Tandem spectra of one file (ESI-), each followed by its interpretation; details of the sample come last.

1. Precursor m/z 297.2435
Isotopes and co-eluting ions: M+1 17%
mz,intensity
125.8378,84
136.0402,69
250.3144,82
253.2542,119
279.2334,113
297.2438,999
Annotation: The ion is C18H33O3-. It comes off at 633 s. Collision energy 30.

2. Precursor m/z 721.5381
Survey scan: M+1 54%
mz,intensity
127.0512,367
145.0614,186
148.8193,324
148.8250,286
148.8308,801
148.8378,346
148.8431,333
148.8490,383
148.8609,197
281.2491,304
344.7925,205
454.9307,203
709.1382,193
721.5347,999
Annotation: Best ion formula, uncertain: C41H73N2O8-. Another ion of the same compound would help confirm this. Some main peaks are unassigned, so the spectrum may be mixed. It comes off at 448 s. Collision energy 30.

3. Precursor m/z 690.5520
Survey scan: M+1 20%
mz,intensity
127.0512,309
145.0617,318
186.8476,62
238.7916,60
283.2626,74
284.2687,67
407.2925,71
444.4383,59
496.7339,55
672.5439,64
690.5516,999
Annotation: Ion C41H73N2O6-, likely [M-H]- of C41H74N2O6; structure open. Likely class: Carboxylic acids and derivatives. What was isolated is the M+1 isotope of that ion. It comes off at 633 s. Collision energy 30.

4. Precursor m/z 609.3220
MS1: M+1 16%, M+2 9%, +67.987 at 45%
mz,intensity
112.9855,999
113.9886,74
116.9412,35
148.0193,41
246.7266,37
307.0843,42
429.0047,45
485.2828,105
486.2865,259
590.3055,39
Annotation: Candidate ion formulas, none certain: C23H53N4O10S2- 0.34. It comes off at 184 s. Collision energy 30.

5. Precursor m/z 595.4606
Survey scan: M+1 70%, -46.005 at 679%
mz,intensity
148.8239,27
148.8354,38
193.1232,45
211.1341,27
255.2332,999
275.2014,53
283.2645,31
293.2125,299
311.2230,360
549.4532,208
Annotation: Best ion formula, uncertain: C35H63O7-. It comes off at 628 s. Collision energy 30.
Peak formulas, by exact mass: 549.4532: C34H61O5- (loss of CH2O2); 311.2230: C18H31O4-; 293.2125: C18H29O3-; 275.2014: C18H27O2-; 255.2332: C16H31O2-; 193.1232: C12H17O2-

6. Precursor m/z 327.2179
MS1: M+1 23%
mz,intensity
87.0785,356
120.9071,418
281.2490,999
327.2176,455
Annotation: Best ion formula, uncertain: C18H31O5-. Another ion of the same compound would help confirm this. Some main peaks are unassigned, so the spectrum may be mixed. It comes off at 633 s. Collision energy 30.

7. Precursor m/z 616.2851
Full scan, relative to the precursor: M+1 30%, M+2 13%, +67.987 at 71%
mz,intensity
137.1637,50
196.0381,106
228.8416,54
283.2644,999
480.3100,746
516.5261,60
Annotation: Candidate ion formulas, none certain: C36H43NO6P- 0.24. It comes off at 316 s. Collision energy 30.

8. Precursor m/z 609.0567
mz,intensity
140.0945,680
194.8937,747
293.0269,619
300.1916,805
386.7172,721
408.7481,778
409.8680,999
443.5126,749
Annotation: Likely inorganic or metal-containing ion. It comes off at 633 s. Collision energy 30.

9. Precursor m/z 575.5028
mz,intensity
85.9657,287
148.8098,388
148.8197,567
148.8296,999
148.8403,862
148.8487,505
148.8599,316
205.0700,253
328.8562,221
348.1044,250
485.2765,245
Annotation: Likely inorganic or metal-containing ion. It comes off at 706 s. Collision energy 30.

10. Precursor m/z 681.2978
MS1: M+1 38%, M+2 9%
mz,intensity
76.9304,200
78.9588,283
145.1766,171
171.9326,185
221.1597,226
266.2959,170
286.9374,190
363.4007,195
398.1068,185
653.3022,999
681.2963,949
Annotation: Mass differences fit CO to 653.3022. Candidate ion formulas, none certain: C34H51O10P2- 0.36. It comes off at 304 s. Collision energy 30.

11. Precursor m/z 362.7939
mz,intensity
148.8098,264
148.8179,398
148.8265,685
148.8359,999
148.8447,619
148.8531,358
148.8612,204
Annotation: Likely inorganic or metal-containing ion. It comes off at 626 s. Collision energy 30.

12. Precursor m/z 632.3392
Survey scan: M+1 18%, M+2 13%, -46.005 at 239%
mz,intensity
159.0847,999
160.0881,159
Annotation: Candidate ion formulas, none certain: C33H50N3O7S- 0.16. It comes off at 666 s. Collision energy 30.

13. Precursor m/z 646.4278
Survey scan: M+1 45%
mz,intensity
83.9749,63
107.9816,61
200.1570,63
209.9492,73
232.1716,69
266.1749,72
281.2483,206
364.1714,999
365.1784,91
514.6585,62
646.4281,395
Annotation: Candidate ion formulas, none certain: C44H56NO3- 0.56. Assuming C44H56NO3-: assigned ions: 364.1714 C26H22NO-, 281.2483 C18H33O2-, 266.1749 C15H24NO3-, 232.1716 C15H22NO-. It comes off at 433 s. Collision energy 30.

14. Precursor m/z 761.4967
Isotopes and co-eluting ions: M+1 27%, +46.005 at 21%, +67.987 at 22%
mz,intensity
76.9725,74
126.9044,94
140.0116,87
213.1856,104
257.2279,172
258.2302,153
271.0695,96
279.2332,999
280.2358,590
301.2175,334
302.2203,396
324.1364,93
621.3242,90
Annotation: Best ion formula, uncertain: C40H74O11P-. Another ion of the same compound would help confirm this. It comes off at 583 s. Collision energy 30.
Peak formulas, by exact mass: 301.2175: C20H29O2-; 279.2332: C18H31O2-; 257.2279: C19H29-; 213.1856: C13H25O2-

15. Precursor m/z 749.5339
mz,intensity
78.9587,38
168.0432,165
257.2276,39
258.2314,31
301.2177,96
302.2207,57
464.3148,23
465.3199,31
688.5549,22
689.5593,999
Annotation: Best ion formula, uncertain: C43H75NO7P-. What was isolated is the M+1 isotope of that ion. The spectrum may be mixed. It comes off at 686 s. Collision energy 30.

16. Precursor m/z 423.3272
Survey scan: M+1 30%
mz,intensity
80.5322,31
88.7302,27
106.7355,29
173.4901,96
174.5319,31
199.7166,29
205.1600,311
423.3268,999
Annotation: The ion is C29H43O2-. Likely class: Benzene and substituted derivatives. A better scan would help confirm this. It comes off at 504 s. Collision energy 30.
Chance of each structure for C29H44O2 [M-H]-: 0.47 Antioxidant 702, CC(C)(C)c1cc(Cc2cc(C(C)(C)C)c(O)c(C(C)(C)C)c2)cc(C(C)(C)C)c1O; 0.05 CC(C)(C)CC(C)(C)c1ccc(O)c(Cc2cc(C(C)(C)CC(C)(C)C)ccc2O)c1; 0.05 CC(C)(C)c1cc(Cc2cc(C(C)(C)C)cc(C(C)(C)C)c2O)c(O)c(C(C)(C)C)c1; 0.43 none of these
Peak formulas, by exact mass: 423.3268: C29H43O2- (precursor); 205.1600: C14H21O-

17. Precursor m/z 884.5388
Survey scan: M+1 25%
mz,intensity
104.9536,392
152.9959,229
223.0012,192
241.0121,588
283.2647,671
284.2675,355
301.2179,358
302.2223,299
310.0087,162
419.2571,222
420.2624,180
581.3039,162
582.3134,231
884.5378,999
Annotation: [M-H]- of PI 38:5, C47H81O13P. What was isolated is the M+1 isotope of that ion. It comes off at 606 s. Collision energy 30.

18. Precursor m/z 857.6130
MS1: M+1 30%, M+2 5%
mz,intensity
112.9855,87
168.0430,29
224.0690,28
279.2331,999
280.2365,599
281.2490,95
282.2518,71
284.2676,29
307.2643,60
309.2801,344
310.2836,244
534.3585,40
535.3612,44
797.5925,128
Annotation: Likely the lipid PC 38:3 (C46H86NO8P, [M+HCOO]-). What was isolated is the M+1 isotope of that ion. It comes off at 733 s. Collision energy 30.

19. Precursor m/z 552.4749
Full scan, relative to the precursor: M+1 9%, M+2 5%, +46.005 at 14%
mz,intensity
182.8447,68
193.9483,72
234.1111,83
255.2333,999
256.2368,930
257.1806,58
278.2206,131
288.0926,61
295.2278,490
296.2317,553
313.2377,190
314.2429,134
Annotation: Best ion formula, uncertain: C34H63O5-. What was isolated is the M+1 isotope of that ion. It comes off at 638 s. Collision energy 30.

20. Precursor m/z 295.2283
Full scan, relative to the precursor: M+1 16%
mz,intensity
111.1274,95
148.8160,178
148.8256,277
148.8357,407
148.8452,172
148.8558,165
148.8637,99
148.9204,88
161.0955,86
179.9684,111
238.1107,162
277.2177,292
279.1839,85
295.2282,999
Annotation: Best ion formula, uncertain: C18H31O3-. Possibly formed in the source. Some main peaks are unassigned, so the spectrum may be mixed. It comes off at 662 s. Collision energy 30.

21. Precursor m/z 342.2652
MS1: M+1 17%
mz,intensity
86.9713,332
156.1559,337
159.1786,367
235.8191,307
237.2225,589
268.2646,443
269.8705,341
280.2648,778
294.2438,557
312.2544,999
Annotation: Likely Ser-C16:0, CCCCCCCCCCCCCCCC(=O)NC(CO)C(=O)O or a close isomer (C19H37NO4, [M-H]-). Likely class: Carboxylic acids and derivatives. It comes off at 226 s. Collision energy 30.
Chance of each structure for C19H37NO4 [M-H]-: 0.82 Ser-C16:0, CCCCCCCCCCCCCCCC(=O)NC(CO)C(=O)O; 0.18 none of these
Peak formulas, by exact mass: 312.2544: C18H34NO3- (loss of CH2O); 294.2438: C18H32NO2- (loss of CH4O2); 280.2648: C18H34NO- (loss of CH2O3); 268.2646: C17H34NO- (loss of C2H2O3); 237.2225: C16H29O-

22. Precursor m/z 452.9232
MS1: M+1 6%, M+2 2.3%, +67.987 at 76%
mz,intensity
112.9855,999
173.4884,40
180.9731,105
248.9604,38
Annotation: Reads as salt cluster ion (C7H7O14Na6-). It comes off at 484 s. Collision energy 30.

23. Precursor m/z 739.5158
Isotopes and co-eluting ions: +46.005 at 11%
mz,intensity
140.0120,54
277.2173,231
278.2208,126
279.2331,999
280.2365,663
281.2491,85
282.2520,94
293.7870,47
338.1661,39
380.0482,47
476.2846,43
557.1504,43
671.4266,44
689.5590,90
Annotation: Likely the lipid PE 36:4 (C41H74NO8P, [M-H]-). What was isolated is the M+1 isotope of that ion. It comes off at 677 s. Collision energy 30.

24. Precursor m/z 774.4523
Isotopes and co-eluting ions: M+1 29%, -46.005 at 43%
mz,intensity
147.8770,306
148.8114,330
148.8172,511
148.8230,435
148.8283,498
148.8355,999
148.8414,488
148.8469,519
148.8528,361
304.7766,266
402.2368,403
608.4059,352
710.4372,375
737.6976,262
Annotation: Mass differences fit CH2O2 + H2O to 710.4372. It comes off at 277 s. Collision energy 30.

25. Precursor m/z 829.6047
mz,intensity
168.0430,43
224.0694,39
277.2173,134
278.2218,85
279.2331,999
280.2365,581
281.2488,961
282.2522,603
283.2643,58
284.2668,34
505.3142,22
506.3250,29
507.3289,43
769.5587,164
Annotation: Best ion formula, uncertain: C43H87N2NaO9P-. Another ion of the same compound would help confirm this. It comes off at 719 s. Collision energy 30.
Peak formulas, by exact mass: 283.2643: C18H35O2-; 281.2488: C18H33O2-; 279.2331: C18H31O2-; 277.2173: C18H29O2-

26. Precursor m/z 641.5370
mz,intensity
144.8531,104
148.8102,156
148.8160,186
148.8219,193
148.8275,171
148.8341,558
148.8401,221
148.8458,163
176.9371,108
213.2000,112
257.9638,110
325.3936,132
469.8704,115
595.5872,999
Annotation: Likely inorganic or metal-containing ion. The spectrum may be mixed. It comes off at 785 s. Collision energy 30.

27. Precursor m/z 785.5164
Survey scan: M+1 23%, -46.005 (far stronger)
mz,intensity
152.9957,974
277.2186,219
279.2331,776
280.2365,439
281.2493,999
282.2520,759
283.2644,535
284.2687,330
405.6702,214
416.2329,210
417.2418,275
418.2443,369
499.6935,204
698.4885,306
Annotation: The ion is C42H75NO10P-. Likely class: Glycerophospholipids. What was isolated is the M+1 isotope of that ion. It comes off at 632 s. Collision energy 30.

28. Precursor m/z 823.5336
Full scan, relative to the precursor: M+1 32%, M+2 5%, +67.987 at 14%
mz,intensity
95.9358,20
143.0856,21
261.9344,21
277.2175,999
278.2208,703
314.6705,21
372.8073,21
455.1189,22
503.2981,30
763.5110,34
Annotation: A weak lead: PC 36:6, C44H76NO8P, [M+HCOO]-. What was isolated is the M+1 isotope of that ion. It comes off at 554 s. Collision energy 30.

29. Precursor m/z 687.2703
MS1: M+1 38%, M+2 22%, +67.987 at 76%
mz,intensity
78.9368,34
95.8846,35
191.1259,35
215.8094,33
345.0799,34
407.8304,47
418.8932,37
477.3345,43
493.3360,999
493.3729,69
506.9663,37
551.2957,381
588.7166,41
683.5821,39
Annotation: Candidate ion formulas, none certain: C35H46BrF2N4O3- 0.99. Top candidate: [M-H]- of C35H47BrF2N4O3. Assuming C35H46BrF2N4O3-: fragment formulas: 493.3729 C31H46FN4-, 477.3345 C33H43F2-. It comes off at 467 s. Collision energy 30.

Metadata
Organism: Helicoverpa armigera
Mass spectrometer: Thermo Fusion Tribrid Orbitrap
This injection: treatment: artificial diet with rCanPI-7 protease inhibitor; method: negative mode; time: mid response (12-24 h); material: whole larvae; medium: artificial diet; sample source: Mid
Study: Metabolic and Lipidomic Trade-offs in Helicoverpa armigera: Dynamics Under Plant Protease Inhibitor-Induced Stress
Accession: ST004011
